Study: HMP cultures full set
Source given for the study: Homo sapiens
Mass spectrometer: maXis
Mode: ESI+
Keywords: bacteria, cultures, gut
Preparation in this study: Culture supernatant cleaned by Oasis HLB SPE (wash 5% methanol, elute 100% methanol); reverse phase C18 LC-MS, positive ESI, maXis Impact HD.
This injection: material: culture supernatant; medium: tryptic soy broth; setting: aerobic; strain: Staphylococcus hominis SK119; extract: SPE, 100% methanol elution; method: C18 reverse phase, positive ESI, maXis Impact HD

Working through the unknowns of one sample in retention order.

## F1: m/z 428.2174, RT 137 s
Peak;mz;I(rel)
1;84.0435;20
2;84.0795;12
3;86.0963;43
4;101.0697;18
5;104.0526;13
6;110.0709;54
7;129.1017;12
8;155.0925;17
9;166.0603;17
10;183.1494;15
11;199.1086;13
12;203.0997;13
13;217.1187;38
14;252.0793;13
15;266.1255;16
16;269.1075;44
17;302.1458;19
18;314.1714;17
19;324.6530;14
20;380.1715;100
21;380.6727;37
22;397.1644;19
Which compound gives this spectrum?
By mass alone: 101.0697 C4H9N2O+, 86.0963 C5H12N+, 84.0795 C5H10N+. Commonly read as 86.0963 (leucine or isoleucine immonium), though other structures fit.

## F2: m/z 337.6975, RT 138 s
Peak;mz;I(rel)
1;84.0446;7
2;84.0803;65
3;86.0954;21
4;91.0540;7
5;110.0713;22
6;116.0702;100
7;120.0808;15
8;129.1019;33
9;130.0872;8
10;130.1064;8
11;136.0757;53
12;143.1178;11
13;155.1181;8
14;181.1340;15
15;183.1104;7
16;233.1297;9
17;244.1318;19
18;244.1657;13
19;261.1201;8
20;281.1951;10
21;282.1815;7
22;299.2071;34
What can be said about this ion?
By mass alone: 136.0757 C8H10NO+, 116.0702 C5H10NO2+, 91.0540 C7H7+, 86.0954 C5H12N+, 84.0803 C5H10N+, 84.0446 C4H6NO+. Commonly read as 136.0757 (tyrosine immonium), 86.0954 (leucine or isoleucine immonium), 84.0803 (lysine or pipecolate immonium), though other structures fit.

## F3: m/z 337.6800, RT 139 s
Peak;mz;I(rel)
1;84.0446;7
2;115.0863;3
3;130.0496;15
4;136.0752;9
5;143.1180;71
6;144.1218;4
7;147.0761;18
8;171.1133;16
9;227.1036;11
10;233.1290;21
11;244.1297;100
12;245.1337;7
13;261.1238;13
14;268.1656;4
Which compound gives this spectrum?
By mass alone: 130.0496 C5H8NO3+, 84.0446 C4H6NO+.

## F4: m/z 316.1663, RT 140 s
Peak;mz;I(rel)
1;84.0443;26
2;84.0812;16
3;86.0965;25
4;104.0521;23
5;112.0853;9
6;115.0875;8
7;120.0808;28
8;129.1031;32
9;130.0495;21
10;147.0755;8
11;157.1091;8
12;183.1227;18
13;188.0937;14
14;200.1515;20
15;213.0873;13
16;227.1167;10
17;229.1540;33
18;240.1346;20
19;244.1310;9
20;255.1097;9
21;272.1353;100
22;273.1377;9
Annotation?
By mass alone: 147.0755 C5H11N2O3+, 130.0495 C5H8NO3+, 86.0965 C5H12N+, 84.0812 C5H10N+, 84.0443 C4H6NO+. Commonly read as 86.0965 (leucine or isoleucine immonium), 84.0812 (lysine or pipecolate immonium), 84.0443 (glutamate or glutamine fragment), though other structures fit.

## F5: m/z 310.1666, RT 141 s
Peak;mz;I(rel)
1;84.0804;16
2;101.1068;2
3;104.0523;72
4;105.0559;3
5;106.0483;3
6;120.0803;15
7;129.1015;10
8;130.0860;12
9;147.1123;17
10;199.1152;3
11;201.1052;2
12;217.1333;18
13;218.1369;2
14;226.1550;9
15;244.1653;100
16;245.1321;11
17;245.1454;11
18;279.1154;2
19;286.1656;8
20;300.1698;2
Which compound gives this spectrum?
By mass alone: 84.0804 C5H10N+. Commonly read as 84.0804 (lysine or pipecolate immonium), though other structures fit.

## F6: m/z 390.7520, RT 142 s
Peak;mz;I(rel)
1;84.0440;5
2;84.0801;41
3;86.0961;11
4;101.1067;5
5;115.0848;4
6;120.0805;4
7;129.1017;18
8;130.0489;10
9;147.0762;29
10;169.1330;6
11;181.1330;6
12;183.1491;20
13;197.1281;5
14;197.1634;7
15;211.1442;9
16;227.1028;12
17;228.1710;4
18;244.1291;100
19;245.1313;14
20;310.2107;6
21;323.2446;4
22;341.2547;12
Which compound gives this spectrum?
By mass alone: 130.0489 C5H8NO3+, 86.0961 C5H12N+, 84.0801 C5H10N+, 84.0440 C4H6NO+. Commonly read as 84.0801 (lysine or pipecolate immonium), though other structures fit.

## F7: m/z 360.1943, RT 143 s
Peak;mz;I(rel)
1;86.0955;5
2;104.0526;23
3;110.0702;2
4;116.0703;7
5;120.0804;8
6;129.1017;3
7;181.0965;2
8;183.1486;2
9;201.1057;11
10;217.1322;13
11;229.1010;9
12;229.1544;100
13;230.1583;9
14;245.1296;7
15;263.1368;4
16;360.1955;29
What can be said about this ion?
Likely formula C16H29N3O4S ([M+H]+, ion C16H30N3O4S+).
Annotated peaks: 86.0955 C5H12N+ | 104.0526 C4H10NS+ | 116.0703 C5H10NO2+ | 201.1057 C9H17N2OS+ | 217.1322 C13H17N2O+ | 229.1010 C10H17N2O2S+ | 229.1544 C11H21N2O3+ | 245.1296 C11H21N2O2S+ | 263.1368 C14H19N2O3+ | 360.1955 C16H30N3O4S+ (precursor)
Chance of each structure for C16H29N3O4S [M+H]+: Met-Pro-Ile, CCC(C)C(NC(=O)C1CCCN1C(=O)C(N)CCSC)C(=O)O 0.26 | Met-Pro-Leu, CSCCC(N)C(=O)N1CCCC1C(=O)NC(CC(C)C)C(=O)O 0.21 | something else 0.53

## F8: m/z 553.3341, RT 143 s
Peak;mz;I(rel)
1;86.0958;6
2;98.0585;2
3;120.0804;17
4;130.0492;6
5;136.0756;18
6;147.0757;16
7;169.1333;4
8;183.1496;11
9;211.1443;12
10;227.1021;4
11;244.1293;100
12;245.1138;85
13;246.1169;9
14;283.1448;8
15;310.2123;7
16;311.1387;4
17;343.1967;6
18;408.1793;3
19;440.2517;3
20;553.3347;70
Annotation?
[M+H]+ of C26H44N6O7; a weak lead is CC(C)CC(N)C(=O)N1CCCC1C(=O)NC(C(=O)N1CCCC1C(=O)NC(CCC(N)=O)C(=O)O)C(C)C or something close to it.
Annotated peaks: 86.0958 C5H12N+ | 130.0492 C5H8NO3+ | 136.0756 C8H10NO+ | 147.0757 C5H11N2O3+ | 169.1333 C9H17N2O+ | 183.1496 C10H19N2O+ | 211.1443 C11H19N2O2+ | 310.2123 C16H28N3O3+ | 343.1967 C15H27N4O5+ | 553.3347 C26H45N6O7+ (precursor)
Chance of each structure for C26H44N6O7 [M+H]+: CC(C)CC(N)C(=O)N1CCCC1C(=O)NC(C(=O)N1CCCC1C(=O)NC(CCC(N)=O)C(=O)O)C(C)C 0.58 | CCC(C)C(N)C(=O)N1CCCC1C(=O)NC(C(=O)N1CCCC1C(=O)NC(CCC(N)=O)C(=O)O)C(C)C (in silico) 0.05 | something else 0.37

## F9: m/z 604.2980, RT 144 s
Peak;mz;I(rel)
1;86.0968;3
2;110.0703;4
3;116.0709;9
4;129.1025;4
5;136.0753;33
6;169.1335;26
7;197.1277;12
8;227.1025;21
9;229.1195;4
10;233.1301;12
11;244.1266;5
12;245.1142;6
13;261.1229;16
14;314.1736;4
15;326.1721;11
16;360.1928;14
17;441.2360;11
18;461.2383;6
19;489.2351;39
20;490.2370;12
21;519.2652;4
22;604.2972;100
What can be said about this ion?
[M+H]+ of C29H41N5O9; probably beta-casochemotide-1, CC(C)C(NC(=O)C1CCCN1C(=O)C(N)Cc1ccc(O)cc1)C(=O)NC(CCC(=O)O)C(=O)N1CCCC1C(=O)O or a near isomer. Class: Polypeptides.
Annotated peaks: 86.0968 C5H12N+ | 110.0703 C5H8N3+ | 116.0709 C5H10NO2+ | 129.1025 C6H13N2O+ | 136.0753 C8H10NO+ | 169.1335 C9H17N2O+ | 197.1277 C10H17N2O2+ | 227.1025 C10H15N2O4+ | 233.1301 C18H17+ | 244.1266 C10H18N3O4+ | 261.1229 C14H17N2O3+ | 314.1736 C19H24NO3+ | 441.2360 C25H33N2O5+ | 519.2652 C27H39N2O8+ | 604.2972 C29H42N5O9+ (precursor)
Chance of each structure for C29H41N5O9 [M+H]+: beta-casochemotide-1, CC(C)C(NC(=O)C1CCCN1C(=O)C(N)Cc1ccc(O)cc1)C(=O)NC(CCC(=O)O)C(=O)N1CCCC1C(=O)O 0.76 | something else 0.24

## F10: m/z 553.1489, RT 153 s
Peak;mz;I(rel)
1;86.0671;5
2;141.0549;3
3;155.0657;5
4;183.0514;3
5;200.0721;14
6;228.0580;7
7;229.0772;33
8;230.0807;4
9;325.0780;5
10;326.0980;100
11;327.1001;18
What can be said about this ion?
Tentative formulas, best first: C24H29N2O11S+ (score 0.18, explains 92%).

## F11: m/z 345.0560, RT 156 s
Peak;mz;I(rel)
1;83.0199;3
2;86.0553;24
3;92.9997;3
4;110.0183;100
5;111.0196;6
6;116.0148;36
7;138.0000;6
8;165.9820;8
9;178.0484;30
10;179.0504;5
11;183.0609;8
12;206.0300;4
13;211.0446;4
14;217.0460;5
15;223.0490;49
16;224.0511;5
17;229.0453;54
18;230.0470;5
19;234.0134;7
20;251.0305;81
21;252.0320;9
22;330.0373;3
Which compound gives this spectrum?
Tentative formulas, best first: C13H17N2O5S2+ (score 0.11, explains 94%).

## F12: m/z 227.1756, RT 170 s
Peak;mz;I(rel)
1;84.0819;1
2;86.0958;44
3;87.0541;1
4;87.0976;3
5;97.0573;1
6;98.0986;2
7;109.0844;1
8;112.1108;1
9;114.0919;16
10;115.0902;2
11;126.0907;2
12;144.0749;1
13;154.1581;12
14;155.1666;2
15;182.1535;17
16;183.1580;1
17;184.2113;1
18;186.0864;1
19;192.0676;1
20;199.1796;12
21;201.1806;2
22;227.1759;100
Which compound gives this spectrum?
[M+H]+ of C12H22N2O2; a weak lead is Cyclo(L-leucyl-leucyl), CC(C)CC1NC(=O)C(CC(C)C)NC1=O or something close to it. Class: Carboxylic acids and derivatives.
Annotated peaks: 86.0958 C5H12N+ | 114.0919 C6H12NO+ | 126.0907 C7H12NO+ | 154.1581 C10H20N+ | 182.1535 C11H20NO+ | 199.1796 C11H23N2O+ | 227.1759 C12H23N2O2+ (precursor)
Chance of each structure for C12H22N2O2 [M+H]+: Cyclo(L-leucyl-leucyl), CC(C)CC1NC(=O)C(CC(C)C)NC1=O 0.50 | Cyclo-(Leu-Ile), CCC(C)C1N=C(O)C(CC(C)C)N=C1O 0.04 | something else 0.46

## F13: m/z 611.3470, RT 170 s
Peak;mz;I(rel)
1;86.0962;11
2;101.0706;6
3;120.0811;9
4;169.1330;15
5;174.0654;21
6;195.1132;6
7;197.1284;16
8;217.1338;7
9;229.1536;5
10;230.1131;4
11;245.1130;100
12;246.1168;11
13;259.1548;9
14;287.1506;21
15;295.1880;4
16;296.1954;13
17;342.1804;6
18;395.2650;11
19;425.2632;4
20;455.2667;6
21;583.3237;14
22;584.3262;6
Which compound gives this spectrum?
By mass alone: 101.0706 C4H9N2O+, 86.0962 C5H12N+.

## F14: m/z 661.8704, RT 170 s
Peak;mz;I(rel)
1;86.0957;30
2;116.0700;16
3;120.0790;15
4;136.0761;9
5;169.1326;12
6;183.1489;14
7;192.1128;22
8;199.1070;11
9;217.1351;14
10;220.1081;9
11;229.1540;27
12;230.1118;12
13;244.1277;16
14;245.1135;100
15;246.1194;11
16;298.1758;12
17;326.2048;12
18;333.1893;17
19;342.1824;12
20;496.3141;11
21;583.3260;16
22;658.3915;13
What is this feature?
By mass alone: 136.0761 C8H10NO+, 116.0700 C5H10NO2+, 86.0957 C5H12N+. Commonly read as 86.0957 (leucine or isoleucine immonium), though other structures fit.

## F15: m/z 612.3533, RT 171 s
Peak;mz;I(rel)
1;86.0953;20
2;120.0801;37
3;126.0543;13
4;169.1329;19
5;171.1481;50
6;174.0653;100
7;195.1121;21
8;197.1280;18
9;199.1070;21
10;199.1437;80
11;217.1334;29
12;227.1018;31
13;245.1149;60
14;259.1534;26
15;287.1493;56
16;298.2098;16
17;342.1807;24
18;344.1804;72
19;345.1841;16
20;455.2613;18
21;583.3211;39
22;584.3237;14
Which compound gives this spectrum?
By mass alone: 86.0953 C5H12N+. Commonly read as 86.0953 (leucine or isoleucine immonium), though other structures fit.

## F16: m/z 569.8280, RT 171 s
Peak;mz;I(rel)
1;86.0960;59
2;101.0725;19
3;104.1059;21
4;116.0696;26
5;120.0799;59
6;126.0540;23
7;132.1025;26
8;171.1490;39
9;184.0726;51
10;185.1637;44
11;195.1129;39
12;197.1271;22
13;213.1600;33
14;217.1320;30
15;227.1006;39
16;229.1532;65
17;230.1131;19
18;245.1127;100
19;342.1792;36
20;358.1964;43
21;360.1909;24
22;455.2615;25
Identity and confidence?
By mass alone: 132.1025 C6H14NO2+, 116.0696 C5H10NO2+, 104.1059 C5H14NO+, 86.0960 C5H12N+. Commonly read as 104.1059 (choline), though other structures fit.

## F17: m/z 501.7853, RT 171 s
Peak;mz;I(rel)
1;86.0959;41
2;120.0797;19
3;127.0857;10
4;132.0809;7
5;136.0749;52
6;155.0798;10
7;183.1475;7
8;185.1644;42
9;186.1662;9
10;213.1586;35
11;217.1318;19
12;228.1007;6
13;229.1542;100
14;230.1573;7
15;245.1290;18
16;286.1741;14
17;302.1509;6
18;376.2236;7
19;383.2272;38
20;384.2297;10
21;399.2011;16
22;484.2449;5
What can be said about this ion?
By mass alone: 132.0809 C9H10N+, 86.0959 C5H12N+. Commonly read as 86.0959 (leucine or isoleucine immonium), though other structures fit.

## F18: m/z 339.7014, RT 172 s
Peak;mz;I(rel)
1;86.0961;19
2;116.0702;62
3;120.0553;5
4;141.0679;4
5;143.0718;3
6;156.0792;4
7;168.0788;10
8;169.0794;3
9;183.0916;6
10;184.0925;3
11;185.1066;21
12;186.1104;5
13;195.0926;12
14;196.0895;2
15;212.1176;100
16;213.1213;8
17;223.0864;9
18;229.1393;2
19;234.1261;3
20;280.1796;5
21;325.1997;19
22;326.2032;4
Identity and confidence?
By mass alone: 116.0702 C5H10NO2+, 86.0961 C5H12N+. Commonly read as 86.0961 (leucine or isoleucine immonium), though other structures fit.

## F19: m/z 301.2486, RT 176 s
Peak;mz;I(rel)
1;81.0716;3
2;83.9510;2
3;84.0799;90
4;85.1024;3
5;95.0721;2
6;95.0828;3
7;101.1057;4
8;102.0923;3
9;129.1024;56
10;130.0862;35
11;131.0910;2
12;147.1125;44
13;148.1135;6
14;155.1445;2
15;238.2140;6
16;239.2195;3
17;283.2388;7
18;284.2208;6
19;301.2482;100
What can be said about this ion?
[M+H]+ of C16H32N2O3; best candidate, uncertain: Lys-C10:0, CCCCCCCCCC(=O)NC(CCCCN)C(=O)O. Class: Carboxylic acids and derivatives.
Annotated peaks: 84.0799 C5H10N+ | 129.1024 C6H13N2O+ | 130.0862 C6H12NO2+ | 147.1125 C6H15N2O2+ | 238.2140 C15H28NO+ | 283.2388 C16H31N2O2+ | 284.2208 C16H30NO3+ | 301.2482 C16H33N2O3+ (precursor)
Chance of each structure for C16H32N2O3 [M+H]+: Lys-C10:0, CCCCCCCCCC(=O)NC(CCCCN)C(=O)O 0.65 | something else 0.35

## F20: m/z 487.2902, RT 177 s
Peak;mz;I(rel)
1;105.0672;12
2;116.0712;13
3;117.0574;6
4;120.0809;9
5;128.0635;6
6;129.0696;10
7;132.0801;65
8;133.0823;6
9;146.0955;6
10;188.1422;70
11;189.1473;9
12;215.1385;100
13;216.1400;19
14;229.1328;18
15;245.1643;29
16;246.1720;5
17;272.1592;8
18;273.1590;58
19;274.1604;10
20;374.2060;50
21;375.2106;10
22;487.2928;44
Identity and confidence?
Best ion formula, uncertain: C26H39N4O5+.
Annotated peaks: 116.0712 C5H10NO2+ | 129.0696 C10H9+ | 132.0801 C9H10N+ | 146.0955 C10H12N+ | 188.1422 C13H18N+ | 215.1385 C10H19N2O3+ | 229.1328 C14H17N2O+ | 245.1643 C15H21N2O+ | 272.1592 C12H22N3O4+ | 273.1590 C16H21N2O2+ | 374.2060 C20H28N3O4+ | 487.2928 C26H39N4O5+ (precursor)

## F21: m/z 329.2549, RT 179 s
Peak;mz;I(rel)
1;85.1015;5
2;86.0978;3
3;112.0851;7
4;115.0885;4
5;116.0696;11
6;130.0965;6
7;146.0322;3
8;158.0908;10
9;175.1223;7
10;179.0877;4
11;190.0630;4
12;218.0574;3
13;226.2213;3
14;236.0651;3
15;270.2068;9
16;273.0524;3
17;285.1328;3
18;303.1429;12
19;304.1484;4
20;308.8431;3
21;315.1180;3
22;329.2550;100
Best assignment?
Likely formula C16H32N4O3 ([M+H]+, ion C16H33N4O3+).

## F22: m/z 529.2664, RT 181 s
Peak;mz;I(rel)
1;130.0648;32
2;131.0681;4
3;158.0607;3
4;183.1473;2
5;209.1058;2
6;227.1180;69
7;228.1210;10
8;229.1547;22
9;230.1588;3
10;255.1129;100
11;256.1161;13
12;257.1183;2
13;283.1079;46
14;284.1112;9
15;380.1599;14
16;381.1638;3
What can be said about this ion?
Best ion formula, uncertain: C27H37N4O7+. This ion alone may not settle the call.
Annotated peaks: 130.0648 C9H8N+ | 227.1180 C14H15N2O+ | 229.1547 C11H21N2O3+ | 255.1129 C15H15N2O2+ | 283.1079 C16H15N2O3+
